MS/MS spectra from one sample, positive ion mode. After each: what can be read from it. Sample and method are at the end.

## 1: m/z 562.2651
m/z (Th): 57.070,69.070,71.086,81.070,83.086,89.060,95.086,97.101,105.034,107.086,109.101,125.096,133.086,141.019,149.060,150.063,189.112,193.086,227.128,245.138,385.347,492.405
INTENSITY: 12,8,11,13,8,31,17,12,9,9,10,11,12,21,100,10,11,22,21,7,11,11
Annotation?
Ion formula probably C29H40NO10+. RT = 245 s.
Assigned peaks: 57.070 C4H9+ | 69.070 C5H9+ | 71.086 C5H11+ | 81.070 C6H9+ | 83.086 C6H11+ | 89.060 C4H9O2+ | 95.086 C7H11+ | 97.101 C7H13+ | 105.034 C7H5O+ | 107.086 C8H11+ | 109.101 C8H13+ | 125.096 C8H13O+ | 133.086 C6H13O3+ | 141.019 C6H5O4+ | 149.060 C9H9O2+ | 189.112 C9H17O4+ | 193.086 C11H13O3+ | 227.128 C12H19O4+ | 245.138 C12H21O5+

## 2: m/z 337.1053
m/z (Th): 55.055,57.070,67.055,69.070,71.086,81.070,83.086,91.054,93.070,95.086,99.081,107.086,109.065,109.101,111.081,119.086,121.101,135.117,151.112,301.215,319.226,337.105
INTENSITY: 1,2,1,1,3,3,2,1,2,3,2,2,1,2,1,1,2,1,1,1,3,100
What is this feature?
Ion C18H18NaO5+, likely [M+Na]+ of C18H18O5; structure open. RT = 246 s.
Assigned peaks: 55.055 C4H7+ | 57.070 C4H9+ | 67.055 C5H7+ | 69.070 C5H9+ | 71.086 C5H11+ | 81.070 C6H9+ | 83.086 C6H11+ | 91.054 C7H7+ | 93.070 C7H9+ | 95.086 C7H11+ | 99.081 C6H11O+ | 107.086 C8H11+ | 109.065 C7H9O+ | 109.101 C8H13+ | 111.081 C7H11O+ | 119.086 C9H11+ | 121.101 C9H13+ | 135.117 C10H15+ | 151.112 C10H15O+ | 337.105 C18H18NaO5+ (precursor)

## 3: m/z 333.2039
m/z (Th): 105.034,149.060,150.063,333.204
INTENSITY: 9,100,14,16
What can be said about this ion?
Candidate ion formulas, none certain: C18H30NaO4+ (76% of fragment height); C15H29N2O6+ (91% of fragment height). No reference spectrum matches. RT = 243 s

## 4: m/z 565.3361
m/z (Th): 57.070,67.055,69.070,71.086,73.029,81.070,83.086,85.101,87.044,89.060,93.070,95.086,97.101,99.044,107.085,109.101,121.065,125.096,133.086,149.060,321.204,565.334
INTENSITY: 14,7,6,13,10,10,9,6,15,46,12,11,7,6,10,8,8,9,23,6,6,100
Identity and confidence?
Ion formula probably C29H50NaO9+. Another ion of the same compound would help confirm this. RT = 247 s.
Assigned peaks: 57.070 C4H9+ | 67.055 C5H7+ | 69.070 C5H9+ | 71.086 C5H11+ | 73.029 C3H5O2+ | 81.070 C6H9+ | 83.086 C6H11+ | 85.101 C6H13+ | 87.044 C4H7O2+ | 89.060 C4H9O2+ | 93.070 C7H9+ | 95.086 C7H11+ | 97.101 C7H13+ | 99.044 C5H7O2+ | 107.085 C8H11+ | 109.101 C8H13+ | 121.065 C8H9O+ | 125.096 C8H13O+ | 133.086 C6H13O3+ | 149.060 C9H9O2+ | 321.204 C17H30NaO4+ | 565.334 C29H50NaO9+ (precursor)

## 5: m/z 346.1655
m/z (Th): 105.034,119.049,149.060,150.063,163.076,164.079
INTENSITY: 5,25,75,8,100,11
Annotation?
Tentatively 2-(2-benzoyloxyethoxy)ethyl 4-methylbenzoate, Cc1ccc(C(=O)OCCOCCOC(=O)c2ccccc2)cc1 or a related isomer (C19H20O5, [M+NH4]+). Class: Benzene and substituted derivatives. RT = 244 s.
Assigned peaks: 105.034 C7H5O+ | 119.049 C8H7O+ | 149.060 C9H9O2+ | 163.076 C10H11O2+
Possible structures for C19H20O5 [M+NH4]+ (probability): 2-(2-benzoyloxyethoxy)ethyl 4-methylbenzoate, Cc1ccc(C(=O)OCCOCCOC(=O)c2ccccc2)cc1, p=39% | Cc1cccc(C(=O)OCCOCCOC(=O)c2ccccc2)c1 (in silico), p=4% | other, p=57%

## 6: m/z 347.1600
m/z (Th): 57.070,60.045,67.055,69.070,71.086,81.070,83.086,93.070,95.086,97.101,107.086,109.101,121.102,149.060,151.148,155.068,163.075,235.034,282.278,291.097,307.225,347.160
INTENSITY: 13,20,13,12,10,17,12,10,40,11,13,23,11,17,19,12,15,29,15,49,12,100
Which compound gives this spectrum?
Ion C14H29NaO6P+, likely [M+Na]+ of C14H29O6P; structure open. This scan alone may not settle the call. RT = 249 s.
Assigned peaks: 57.070 C4H9+ | 67.055 C5H7+ | 69.070 C5H9+ | 71.086 C5H11+ | 81.070 C6H9+ | 83.086 C6H11+ | 93.070 C7H9+ | 95.086 C7H11+ | 97.101 C7H13+ | 107.086 C8H11+ | 109.101 C8H13+ | 121.102 C9H13+ | 149.060 C9H9O2+ | 151.148 C11H19+ | 155.068 C6H12NaO3+ | 163.075 C10H11O2+ | 235.034 C6H13NaO6P+ | 291.097 C10H21NaO6P+ loss of C4H8 | 347.160 C14H29NaO6P+ (precursor)
Possible structures for C14H29O6P [M+Na]+ (probability): CCCCOC(=O)COP(=O)(OCCCC)OCCCC (in silico), p=14% | other, p=86%

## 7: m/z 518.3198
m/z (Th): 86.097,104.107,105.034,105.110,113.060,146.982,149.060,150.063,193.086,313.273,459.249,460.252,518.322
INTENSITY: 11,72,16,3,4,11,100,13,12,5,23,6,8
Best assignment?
Probably LPC 16:0, C24H50NO7P, as [M+Na]+. RT = 245 s.
Assigned peaks: 86.097 C5H12N+ | 104.107 C5H14NO+ | 105.034 C7H5O+ | 113.060 C6H9O2+ | 146.982 C2H5NaO4P+ | 149.060 C9H9O2+ | 193.086 C11H13O3+ | 313.273 C19H37O3+ | 459.249 C21H41NaO7P+ loss of C3H9N | 518.322 C24H50NNaO7P+ (precursor)

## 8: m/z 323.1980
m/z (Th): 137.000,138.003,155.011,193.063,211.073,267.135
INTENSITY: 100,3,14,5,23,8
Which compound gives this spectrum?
[M+H]+ of C15H31O5P, probably butyl 3-dibutoxyphosphorylpropanoate, CCCCOC(=O)CCP(=O)(OCCCC)OCCCC. Class: Organic phosphonic acids and derivatives. RT = 246 s.
Assigned peaks: 137.000 C3H6O4P+ | 155.011 C3H8O5P+ | 193.063 C7H14O4P+ | 211.073 C7H16O5P+ | 267.135 C11H24O5P+ loss of C4H8
Possible structures for C15H31O5P [M+H]+ (probability): butyl 3-dibutoxyphosphorylpropanoate, CCCCOC(=O)CCP(=O)(OCCCC)OCCCC, p=73% | other, p=27%

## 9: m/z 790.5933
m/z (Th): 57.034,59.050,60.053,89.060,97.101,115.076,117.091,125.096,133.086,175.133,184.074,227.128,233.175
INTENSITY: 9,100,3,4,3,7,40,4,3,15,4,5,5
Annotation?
[M+NH4]+ of C39H80O14, probably CC(O)COC(C)COC(C)COC(C)COC(C)COC(C)COC(C)COC(C)COC(C)COC(C)COC(C)COC(C)COC(C)CO. Class: Organooxygen compounds. RT = 245 s.
Assigned peaks: 57.034 C3H5O+ | 59.050 C3H7O+ | 89.060 C4H9O2+ (piece *COC(C)CO) | 115.076 C6H11O2+ | 117.091 C6H13O2+ | 175.133 C9H19O3+ | 227.128 C12H19O4+ | 233.175 C12H25O4+
Possible structures for C39H80O14 [M+NH4]+ (probability): CC(O)COC(C)COC(C)COC(C)COC(C)COC(C)COC(C)COC(C)COC(C)COC(C)COC(C)COC(C)COC(C)CO, p=76% | other, p=24%

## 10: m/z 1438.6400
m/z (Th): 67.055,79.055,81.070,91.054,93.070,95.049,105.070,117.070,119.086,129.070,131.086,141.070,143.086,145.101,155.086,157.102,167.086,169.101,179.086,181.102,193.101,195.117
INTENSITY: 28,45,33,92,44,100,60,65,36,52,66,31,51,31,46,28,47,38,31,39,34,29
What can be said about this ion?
Small ions: 169.101 C13H13+, 157.102 C12H13+, 155.086 C12H11+, 145.101 C11H13+, 143.086 C11H11+, 141.070 C11H9+, 131.086 C10H11+, 129.070 C10H9+, 119.086 C9H11+, 117.070 C9H9+, 105.070 C8H9+, 93.070 C7H9+, 91.054 C7H7+, 81.070 C6H9+, 79.055 C6H7+, 67.055 C5H7+. Formula: undetermined. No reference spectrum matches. RT = 246 s

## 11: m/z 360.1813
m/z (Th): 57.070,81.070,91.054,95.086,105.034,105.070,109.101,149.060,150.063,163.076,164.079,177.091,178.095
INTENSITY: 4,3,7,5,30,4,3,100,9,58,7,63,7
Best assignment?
Ion C20H26NO5+, likely [M+NH4]+ of C20H22O5; structure open. RT = 243 s.
Assigned peaks: 91.054 C7H7+ | 95.086 C7H11+ | 105.034 C7H5O+ | 149.060 C9H9O2+ | 163.076 C10H11O2+ | 177.091 C11H13O2+
Possible structures for C20H22O5 [M+NH4]+ (probability): Di(propylene glycol) dibenzoate, CC(COCC(C)OC(=O)c1ccccc1)OC(=O)c1ccccc1, p=5% | O=C(CCc1ccccc1)OCCOCCOC(=O)c1ccccc1 (in silico), p=5% | other, p=90%

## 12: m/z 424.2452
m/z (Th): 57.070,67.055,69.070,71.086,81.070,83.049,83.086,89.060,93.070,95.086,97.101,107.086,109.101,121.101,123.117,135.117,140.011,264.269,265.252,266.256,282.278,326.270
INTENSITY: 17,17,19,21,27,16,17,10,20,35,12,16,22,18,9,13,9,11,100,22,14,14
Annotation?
Small ions: 135.117 C10H15+, 123.117 C9H15+, 121.101 C9H13+, 109.101 C8H13+, 107.086 C8H11+, 97.101 C7H13+, 95.086 C7H11+, 93.070 C7H9+, 89.060 C4H9O2+, 83.086 C6H11+, 81.070 C6H9+, 71.086 C5H11+, 69.070 C5H9+, 67.055 C5H7+, 57.070 C4H9+. Candidate ion formulas, none certain: C19H39NO7P+ (95% of fragment height); C21H34N3O6+ (86% of fragment height). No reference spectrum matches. RT = 244 s

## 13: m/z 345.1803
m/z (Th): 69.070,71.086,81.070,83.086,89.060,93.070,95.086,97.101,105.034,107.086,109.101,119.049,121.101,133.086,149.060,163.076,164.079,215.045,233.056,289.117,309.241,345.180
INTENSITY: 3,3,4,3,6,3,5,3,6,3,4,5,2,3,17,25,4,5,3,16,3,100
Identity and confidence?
[M+Na]+ of C15H31O5P; best candidate, uncertain: butyl 3-dibutoxyphosphorylpropanoate, CCCCOC(=O)CCP(=O)(OCCCC)OCCCC. Class: Organic phosphonic acids and derivatives. Another ion of the same compound would help confirm this. RT = 247 s.
Assigned peaks: 69.070 C5H9+ | 71.086 C5H11+ | 81.070 C6H9+ | 83.086 C6H11+ | 89.060 C4H9O2+ | 93.070 C7H9+ | 95.086 C7H11+ | 97.101 C7H13+ | 105.034 C7H5O+ | 107.086 C8H11+ | 109.101 C8H13+ | 119.049 C8H7O+ | 121.101 C9H13+ | 149.060 C9H9O2+ | 163.076 C10H11O2+ | 215.045 C7H13NaO4P+ | 233.056 C7H15NaO5P+ | 289.117 C11H23NaO5P+ loss of C4H8 | 345.180 C15H31NaO5P+ (precursor)

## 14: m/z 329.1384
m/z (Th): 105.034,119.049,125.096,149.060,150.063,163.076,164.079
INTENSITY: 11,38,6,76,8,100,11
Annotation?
[M+H]+ of C19H20O5; best candidate, uncertain: 2-(2-benzoyloxyethoxy)ethyl 4-methylbenzoate, Cc1ccc(C(=O)OCCOCCOC(=O)c2ccccc2)cc1. Class: Benzene and substituted derivatives. RT = 244 s.
Assigned peaks: 105.034 C7H5O+ | 119.049 C8H7O+ | 125.096 C8H13O+ | 149.060 C9H9O2+ | 163.076 C10H11O2+
Possible structures for C19H20O5 [M+H]+ (probability): 2-(2-benzoyloxyethoxy)ethyl 4-methylbenzoate, Cc1ccc(C(=O)OCCOCCOC(=O)c2ccccc2)cc1, p=61% | other, p=39%

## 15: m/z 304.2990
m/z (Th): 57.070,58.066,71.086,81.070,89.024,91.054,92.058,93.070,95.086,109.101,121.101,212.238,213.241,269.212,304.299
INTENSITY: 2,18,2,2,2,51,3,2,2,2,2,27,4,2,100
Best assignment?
Tentatively Benzododecinium, CCCCCCCCCCCC[N+](C)(C)Cc1ccccc1 or a related isomer (C21H38N, [M]+). Class: Benzene and substituted derivatives. RT = 244 s.
Assigned peaks: 58.066 C3H8N+ | 81.070 C6H9+ | 91.054 C7H7+ | 95.086 C7H11+ | 212.238 C14H30N+ loss of C7H8 | 304.299 C21H38N+ (precursor)
Possible structures for C21H38N [M]+ (probability): Benzododecinium, CCCCCCCCCCCC[N+](C)(C)Cc1ccccc1, p=52% | other, p=48%

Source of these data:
Source: Homo sapiens
Acquired on: Q Exactive
Extract: ethanol-water (9:1)
Material: feces
Time: day 4
Method: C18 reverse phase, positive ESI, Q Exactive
Keywords: SEED, untargeted metabolomics, fecal
